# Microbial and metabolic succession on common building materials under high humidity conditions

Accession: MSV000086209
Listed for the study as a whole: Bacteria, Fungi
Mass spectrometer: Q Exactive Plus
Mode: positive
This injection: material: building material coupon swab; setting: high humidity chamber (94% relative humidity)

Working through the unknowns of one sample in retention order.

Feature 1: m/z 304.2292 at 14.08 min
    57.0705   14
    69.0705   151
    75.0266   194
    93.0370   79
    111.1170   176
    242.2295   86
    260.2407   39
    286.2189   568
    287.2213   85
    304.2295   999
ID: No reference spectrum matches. Ranked ion formulas (unconfirmed): C16H34NO2S+, score 0.56. Top candidate: [M+H]+ of C16H33NO2S. Under C16H34NO2S+: assigned ions: 286.2189 C16H32NOS+, 260.2407 C15H34NS+, 111.1170 C8H15+, 93.0370 C3H9OS+, 75.0266 C3H7S+, 69.0705 C5H9+. Mass differences fit H2O to 286.2189.

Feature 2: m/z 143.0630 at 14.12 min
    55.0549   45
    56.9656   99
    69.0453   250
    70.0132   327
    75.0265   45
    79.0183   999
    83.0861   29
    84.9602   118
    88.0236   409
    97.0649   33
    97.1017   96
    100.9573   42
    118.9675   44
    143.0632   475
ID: Best ion formula, uncertain: C6H11N2S+. A better scan would help confirm this. Some main peaks are unassigned, so the spectrum may be mixed.

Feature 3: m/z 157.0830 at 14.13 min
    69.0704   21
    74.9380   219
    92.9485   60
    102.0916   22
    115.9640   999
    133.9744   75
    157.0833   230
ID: Best ion formula, uncertain: C6H14NaO3+. This ion alone may not settle the call. Some main peaks are unassigned, so the spectrum may be mixed.

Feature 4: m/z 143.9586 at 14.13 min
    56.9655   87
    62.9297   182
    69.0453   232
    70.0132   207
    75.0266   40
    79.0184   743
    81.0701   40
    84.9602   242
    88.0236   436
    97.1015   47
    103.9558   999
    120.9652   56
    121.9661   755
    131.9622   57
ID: Likely inorganic or metal-containing ion. A better scan would help confirm this. (p = 0.78)

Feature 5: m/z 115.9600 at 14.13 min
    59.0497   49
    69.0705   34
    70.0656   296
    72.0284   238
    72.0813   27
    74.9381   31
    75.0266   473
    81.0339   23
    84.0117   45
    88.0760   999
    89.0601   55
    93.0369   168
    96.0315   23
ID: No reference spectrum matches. No confident formula.

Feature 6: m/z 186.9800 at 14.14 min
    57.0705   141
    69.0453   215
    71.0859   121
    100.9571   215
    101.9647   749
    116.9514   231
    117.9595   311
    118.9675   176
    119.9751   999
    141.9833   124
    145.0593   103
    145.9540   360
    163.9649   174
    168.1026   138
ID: Likely inorganic or metal-containing ion. A better scan would help confirm this. (p = 0.78)

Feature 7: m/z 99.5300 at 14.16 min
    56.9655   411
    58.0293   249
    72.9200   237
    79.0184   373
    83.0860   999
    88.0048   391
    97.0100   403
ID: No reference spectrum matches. No confident formula.

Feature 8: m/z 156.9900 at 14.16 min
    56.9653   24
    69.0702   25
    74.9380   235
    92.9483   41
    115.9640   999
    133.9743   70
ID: Likely inorganic or metal-containing ion. (p = 0.80)
